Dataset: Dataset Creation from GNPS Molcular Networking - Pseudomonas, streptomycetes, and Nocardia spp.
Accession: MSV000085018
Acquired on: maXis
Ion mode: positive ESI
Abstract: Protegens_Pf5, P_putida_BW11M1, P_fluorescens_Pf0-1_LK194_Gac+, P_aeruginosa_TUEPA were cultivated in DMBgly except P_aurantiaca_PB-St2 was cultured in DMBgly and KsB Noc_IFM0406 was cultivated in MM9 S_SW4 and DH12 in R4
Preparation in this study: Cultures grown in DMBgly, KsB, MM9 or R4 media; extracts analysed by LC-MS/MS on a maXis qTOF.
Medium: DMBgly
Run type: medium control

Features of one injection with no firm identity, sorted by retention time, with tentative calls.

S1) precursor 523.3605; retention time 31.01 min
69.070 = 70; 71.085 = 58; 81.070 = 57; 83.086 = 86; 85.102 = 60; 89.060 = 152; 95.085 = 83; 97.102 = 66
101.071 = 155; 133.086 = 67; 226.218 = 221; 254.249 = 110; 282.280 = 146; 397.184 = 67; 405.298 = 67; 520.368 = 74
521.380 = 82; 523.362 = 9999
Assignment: Low-mass fragments fit 133.086 C6H13O3+, 101.071 C4H9N2O+, 97.102 C7H13+, 95.085 C7H11+, 89.060 C4H9O2+, 83.086 C6H11+, 81.070 C6H9+, 71.085 C5H11+, 69.070 C5H9+. Commonly read as 133.086 (polyethylene glycol unit), 89.060 (polyethylene glycol unit), though other structures fit. No confident formula. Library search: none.

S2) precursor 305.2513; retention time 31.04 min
57.070 = 384; 58.995 = 109; 69.070 = 153; 71.086 = 2357 <C5H11+>; 72.089 = 134; 77.006 = 6542 <C2H5OS+>; 78.009 = 160; 79.001 = 243
81.070 = 122; 85.101 = 1393 <C6H13+>; 95.017 = 464 <C2H7O2S+>; 97.102 = 124; 217.163 = 428 <C12H25OS+ (loss of C5H12O)>; 263.205 = 9999 <C14H31O2S+ (loss of C3H6)>; 264.208 = 1799; 265.201 = 377
Assignment: Ion C17H37O2S+, likely [M+H]+ of C17H36O2S; structure open.
Candidates for C17H36O2S [M+H]+, with the chance of each: CCCCCCCCCCCCS(=O)CCOC(C)C (in silico) (0.16); something else (0.84)

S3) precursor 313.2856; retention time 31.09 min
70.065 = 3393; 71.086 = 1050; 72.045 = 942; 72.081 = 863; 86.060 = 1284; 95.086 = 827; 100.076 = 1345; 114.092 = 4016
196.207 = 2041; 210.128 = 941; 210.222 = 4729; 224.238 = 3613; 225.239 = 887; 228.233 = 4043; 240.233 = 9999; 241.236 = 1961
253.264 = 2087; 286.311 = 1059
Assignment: Neutral losses: C2H4O2 to 253.264. Low-mass fragments fit 114.092 C6H12NO+, 100.076 C5H10NO+, 95.086 C7H11+, 86.060 C4H8NO+, 72.081 C4H10N+, 72.045 C3H6NO+, 71.086 C5H11+, 70.065 C4H8N+. Commonly read as 70.065 (proline immonium), though other structures fit. Formula candidates: C18H37N2O2+ (score 0.36, explains 85%). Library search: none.

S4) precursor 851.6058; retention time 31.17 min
59.049 = 115 <C3H7O+>; 73.029 = 64 <C3H5O2+>; 73.065 = 72 <C4H9O+>; 81.031 = 57 <C3H6NaO+>; 87.045 = 108 <C4H7O2+>; 89.060 = 194 <C4H9O2+>; 97.065 = 63 <C6H9O+>; 99.081 = 131 <C6H11O+>
101.060 = 97 <C5H9O2+>; 101.096 = 67 <C6H13O+>; 103.076 = 182 <C5H11O2+>; 115.076 = 194 <C6H11O2+>; 117.091 = 214 <C6H13O2+>; 133.087 = 93 <C6H13O3+>; 161.118 = 64 <C8H17O3+>; 173.117 = 61 <C9H17O3+>
175.133 = 73 <C9H19O3+>; 851.609 = 9999 <C43H88NaO14+ (precursor)>
Assignment: Best ion formula, uncertain: C43H88NaO14+. This ion alone may not settle the call.

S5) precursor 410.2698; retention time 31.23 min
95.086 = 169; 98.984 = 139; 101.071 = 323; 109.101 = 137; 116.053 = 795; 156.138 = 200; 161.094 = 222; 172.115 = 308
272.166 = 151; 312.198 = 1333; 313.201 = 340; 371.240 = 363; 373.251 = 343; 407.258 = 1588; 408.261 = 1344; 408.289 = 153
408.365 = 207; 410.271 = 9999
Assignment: Low-mass fragments fit 109.101 C8H13+, 101.071 C4H9N2O+, 95.086 C7H11+. No confident formula. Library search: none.

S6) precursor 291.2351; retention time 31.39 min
57.070 = 1154 <C4H9+>; 58.995 = 597 <C2H3S+>; 69.070 = 820 <C5H9+>; 71.086 = 5039 <C5H11+>; 77.006 = 9999 <C2H5OS+>; 79.002 = 511; 81.070 = 930 <C6H9+>; 83.086 = 635 <C6H11+>
85.102 = 3244 <C6H13+>; 95.085 = 1028 <C7H11+>; 97.101 = 662 <C7H13+>; 109.101 = 732 <C8H13+>; 134.096 = 875; 210.129 = 1604; 211.135 = 534; 249.186 = 864
289.235 = 689; 291.236 = 2773 <C16H35O2S+ (precursor)>
Assignment: Ion C16H35O2S+, likely [M+H]+ of C16H34O2S; structure open.

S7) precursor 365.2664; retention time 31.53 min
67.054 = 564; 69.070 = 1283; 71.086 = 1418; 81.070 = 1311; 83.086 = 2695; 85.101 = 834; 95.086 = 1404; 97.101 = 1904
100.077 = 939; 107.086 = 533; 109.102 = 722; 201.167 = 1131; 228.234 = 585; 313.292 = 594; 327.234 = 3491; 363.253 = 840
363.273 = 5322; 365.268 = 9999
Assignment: Low-mass fragments fit 109.102 C8H13+, 107.086 C8H11+, 100.077 C5H10NO+, 97.101 C7H13+, 95.086 C7H11+, 85.101 C6H13+, 83.086 C6H11+, 81.070 C6H9+, 71.086 C5H11+, 69.070 C5H9+, 67.054 C5H7+. No confident formula. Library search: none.

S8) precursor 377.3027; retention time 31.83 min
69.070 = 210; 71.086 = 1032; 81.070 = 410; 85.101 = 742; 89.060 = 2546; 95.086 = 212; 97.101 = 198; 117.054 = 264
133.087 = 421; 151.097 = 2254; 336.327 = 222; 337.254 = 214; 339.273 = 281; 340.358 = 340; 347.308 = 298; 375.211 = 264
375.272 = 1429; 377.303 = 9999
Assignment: Low-mass fragments fit 133.087 C6H13O3+, 97.101 C7H13+, 95.086 C7H11+, 89.060 C4H9O2+, 85.101 C6H13+, 81.070 C6H9+, 71.086 C5H11+, 69.070 C5H9+. Commonly read as 133.087 (polyethylene glycol unit), 89.060 (polyethylene glycol unit), though other structures fit. No confident formula. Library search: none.

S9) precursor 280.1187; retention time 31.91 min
71.086 = 444 <C5H11+>; 83.086 = 100; 167.994 = 9999 <C7H6NS2+>; 168.997 = 875; 169.990 = 835; 211.136 = 114; 280.120 = 6259 <C15H22NS2+ (precursor)>
Assignment: Ion C15H22NS2+, likely [M+H]+ of C15H21NS2; structure open.
Candidates for C15H21NS2 [M+H]+, with the chance of each: CCCCCCC(C)Sc1nc2ccccc2s1 (in silico) (0.06); 2-octylsulfanyl-1,3-benzothiazole, CCCCCCCCSc1nc2ccccc2s1 (in silico) (0.06); 2-(2-ethylhexylsulfanyl)-1,3-benzothiazole, CCCCC(CC)CSc1nc2ccccc2s1 (0.04); something else (0.84)

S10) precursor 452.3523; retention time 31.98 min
101.071 = 209; 172.206 = 243; 186.092 = 1297 <C12H12NO+>; 187.095 = 208; 228.103 = 1963 <C14H14NO2+>; 229.106 = 336; 298.217 = 4963 <C20H28NO+>; 299.221 = 1068
322.218 = 600 <C22H28NO+>; 323.221 = 152; 327.080 = 254; 340.228 = 8027 <C22H30NO2+>; 341.231 = 1955; 342.234 = 271; 410.343 = 2228 <C28H44NO+ (loss of C2H2O)>; 411.346 = 690
450.410 = 155; 452.354 = 9999 <C30H46NO2+ (precursor)>
Assignment: Best ion formula, uncertain: C30H46NO2+. Likely class: Benzene and substituted derivatives.

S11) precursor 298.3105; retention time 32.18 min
88.076 = 505 <C4H10NO+>; 102.092 = 322; 116.107 = 111; 256.264 = 9999 <C16H34NO+ (loss of C3H6)>; 257.268 = 1963; 258.271 = 172; 296.238 = 172; 298.312 = 5034 <C19H40NO+ (precursor)>
Assignment: Ion C19H40NO+, likely [M+H]+ of C19H39NO; structure open. Likely class: Fatty Acyls.
Candidates for C19H39NO [M+H]+, with the chance of each: Hexadecanoic acid propylamide, CCCCCCCCCCCCCCCC(=O)NCCC (0.15); Palmitoylisopropylamide, CCCCCCCCCCCCCCCC(=O)NC(C)C (0.09); something else (0.76)

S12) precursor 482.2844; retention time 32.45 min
105.070 = 9999 <C8H9+>; 106.074 = 840; 274.159 = 170; 284.145 = 1070 <C21H18N+>; 285.148 = 269; 298.160 = 323; 300.176 = 850 <C22H22N+>; 301.180 = 198
362.191 = 1642 <C27H24N+>; 363.195 = 431; 377.215 = 2724 <C28H27N+•>; 378.221 = 2386 <C28H28N+>; 379.225 = 663; 423.345 = 239; 466.253 = 206; 479.371 = 292
480.458 = 434; 482.286 = 407 <C36H36N+ (precursor)>
Assignment: Tentatively N,4-bis(1-phenylethyl)-N-[4-(1-phenylethyl)phenyl]aniline, CC(c1ccccc1)c1ccc(N(c2ccc(C(C)c3ccccc3)cc2)C(C)c2ccccc2)cc1 or a related isomer (C36H35N, [M+H]+).
Candidates for C36H35N [M+H]+, with the chance of each: N,4-bis(1-phenylethyl)-N-[4-(1-phenylethyl)phenyl]aniline, CC(c1ccccc1)c1ccc(N(c2ccc(C(C)c3ccccc3)cc2)C(C)c2ccccc2)cc1 (0.34); something else (0.66)

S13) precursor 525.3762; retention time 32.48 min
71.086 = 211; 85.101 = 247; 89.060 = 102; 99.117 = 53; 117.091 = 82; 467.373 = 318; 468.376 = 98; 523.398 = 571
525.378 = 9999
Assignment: Low-mass fragments fit 99.117 C7H15+, 89.060 C4H9O2+, 85.101 C6H13+, 71.086 C5H11+. Commonly read as 89.060 (polyethylene glycol unit), though other structures fit. No confident formula. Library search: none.

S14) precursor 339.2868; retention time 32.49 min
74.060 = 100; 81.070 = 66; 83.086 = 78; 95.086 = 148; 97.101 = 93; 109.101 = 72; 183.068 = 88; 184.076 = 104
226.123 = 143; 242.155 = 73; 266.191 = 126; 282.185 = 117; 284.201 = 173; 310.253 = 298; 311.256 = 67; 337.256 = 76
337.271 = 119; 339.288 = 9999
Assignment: Low-mass fragments fit 109.101 C8H13+, 97.101 C7H13+, 95.086 C7H11+, 83.086 C6H11+, 81.070 C6H9+, 74.060 C3H8NO+. No confident formula. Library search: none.

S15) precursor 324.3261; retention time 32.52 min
60.081 = 1554 <C3H10N+>; 69.070 = 2445 <C5H9+>; 71.086 = 1635 <C5H11+>; 83.086 = 3069 <C6H11+>; 85.101 = 1212 <C6H13+>; 86.060 = 5605 <C4H8NO+>; 95.086 = 1264 <C7H11+>; 97.101 = 2761 <C7H13+>
100.076 = 1224 <C5H10NO+>; 109.102 = 968 <C8H13+>; 111.117 = 1061 <C8H15+>; 114.091 = 1558 <C6H12NO+>; 128.107 = 1547 <C7H14NO+>; 142.123 = 1579 <C8H16NO+>; 156.138 = 1112 <C9H18NO+>; 198.185 = 937 <C12H24NO+>
282.280 = 2711 <C18H36NO+ (loss of C3H6)>; 324.327 = 9999 <C21H42NO+ (precursor)>
Assignment: A weak lead: FA 16:1 amide of isoamylamine, C21H41NO, [M+H]+.

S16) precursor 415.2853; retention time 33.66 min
69.070 = 123; 81.031 = 170; 83.086 = 123; 89.060 = 699; 97.102 = 181; 133.086 = 124; 140.081 = 246; 151.097 = 123
197.115 = 1178 <C9H18NaO3+>; 198.119 = 113; 246.090 = 2741; 247.098 = 9999 <C9H20NaO4S+>; 248.101 = 1064; 249.095 = 466; 415.286 = 3073 <C21H44NaO4S+ (precursor)>
Assignment: Best ion formula, uncertain: C21H44NaO4S+.

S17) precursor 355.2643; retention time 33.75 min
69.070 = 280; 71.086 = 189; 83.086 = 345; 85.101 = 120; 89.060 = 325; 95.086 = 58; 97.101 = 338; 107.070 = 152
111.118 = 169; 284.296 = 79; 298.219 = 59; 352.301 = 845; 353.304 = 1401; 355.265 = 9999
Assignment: Low-mass fragments fit 111.118 C8H15+, 107.070 C4H11O3+, 97.101 C7H13+, 89.060 C4H9O2+, 85.101 C6H13+, 83.086 C6H11+, 71.086 C5H11+, 69.070 C5H9+. Commonly read as 89.060 (polyethylene glycol unit), though other structures fit. No confident formula. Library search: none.

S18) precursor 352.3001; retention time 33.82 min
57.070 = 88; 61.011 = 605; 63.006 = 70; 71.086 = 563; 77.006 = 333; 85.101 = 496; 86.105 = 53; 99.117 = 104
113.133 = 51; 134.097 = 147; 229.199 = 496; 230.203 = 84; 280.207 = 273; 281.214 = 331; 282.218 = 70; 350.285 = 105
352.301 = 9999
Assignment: Low-mass fragments fit 134.097 C9H12N+, 113.133 C8H17+, 99.117 C7H15+, 85.101 C6H13+, 71.086 C5H11+, 57.070 C4H9+. No confident formula. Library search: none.

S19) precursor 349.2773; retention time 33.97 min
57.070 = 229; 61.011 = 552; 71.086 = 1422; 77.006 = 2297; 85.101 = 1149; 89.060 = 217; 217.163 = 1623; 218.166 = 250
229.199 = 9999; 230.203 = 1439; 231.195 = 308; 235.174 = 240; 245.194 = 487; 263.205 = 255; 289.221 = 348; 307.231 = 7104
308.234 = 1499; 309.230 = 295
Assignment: Neutral losses: C3H6 to 307.231. Low-mass fragments fit 85.101 C6H13+, 71.086 C5H11+. Formula candidates: C19H41O3S+ (score 0.19, explains 80%). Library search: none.

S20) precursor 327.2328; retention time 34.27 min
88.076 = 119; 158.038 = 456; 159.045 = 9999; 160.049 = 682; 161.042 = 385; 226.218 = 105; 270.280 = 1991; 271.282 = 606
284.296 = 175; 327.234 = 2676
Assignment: Ion C17H36NaO2S+, likely [M+Na]+ of C17H36O2S; structure open. This ion alone may not settle the call.

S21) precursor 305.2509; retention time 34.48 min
57.070 = 401 <C4H9+>; 58.995 = 132; 69.070 = 134; 71.086 = 2346 <C5H11+>; 72.089 = 173; 77.006 = 5912 <C2H5OS+>; 78.009 = 168; 79.002 = 242
85.101 = 1636 <C6H13+>; 86.104 = 107; 95.016 = 407 <C2H7O2S+>; 217.163 = 580 <C12H25OS+ (loss of C5H12O)>; 245.195 = 102; 263.204 = 9999 <C14H31O2S+ (loss of C3H6)>; 264.208 = 2046; 265.203 = 394
Assignment: Ion C17H37O2S+, likely [M+H]+ of C17H36O2S; structure open.
Candidates for C17H36O2S [M+H]+, with the chance of each: CCCCCCCCCCCCS(=O)CCOC(C)C (in silico) (0.16); something else (0.84)

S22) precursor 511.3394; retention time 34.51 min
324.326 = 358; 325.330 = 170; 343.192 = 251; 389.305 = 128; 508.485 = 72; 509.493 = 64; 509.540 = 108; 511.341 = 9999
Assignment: Best ion formula, uncertain: C30H48NaO5+.

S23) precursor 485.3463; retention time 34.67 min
159.011 = 147; 240.153 = 1565; 241.157 = 223; 267.176 = 9999 <C14H28NaOS+>; 268.179 = 1883; 269.173 = 267; 315.158 = 241; 316.152 = 351
317.158 = 2551 <C14H30NaO2S2+>; 318.163 = 327; 319.154 = 156; 441.297 = 648; 442.301 = 606; 443.306 = 153; 482.391 = 4814; 483.369 = 254
483.393 = 1071; 485.347 = 710 <C26H54NaO2S2+ (precursor)>
Assignment: Best ion formula, uncertain: C26H54NaO2S2+. The call may need more than this one scan.

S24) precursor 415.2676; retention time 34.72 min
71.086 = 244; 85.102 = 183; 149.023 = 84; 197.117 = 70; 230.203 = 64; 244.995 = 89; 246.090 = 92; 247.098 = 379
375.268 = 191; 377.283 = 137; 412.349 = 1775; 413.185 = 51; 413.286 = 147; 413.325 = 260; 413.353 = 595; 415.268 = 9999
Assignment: Low-mass fragments fit 85.102 C6H13+, 71.086 C5H11+. No confident formula. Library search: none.

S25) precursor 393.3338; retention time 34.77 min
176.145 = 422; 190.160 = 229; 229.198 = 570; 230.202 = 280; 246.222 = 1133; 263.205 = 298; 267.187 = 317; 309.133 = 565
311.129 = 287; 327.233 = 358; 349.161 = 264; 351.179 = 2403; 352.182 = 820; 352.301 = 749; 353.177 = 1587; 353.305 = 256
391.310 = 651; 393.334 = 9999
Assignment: No confident formula. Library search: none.
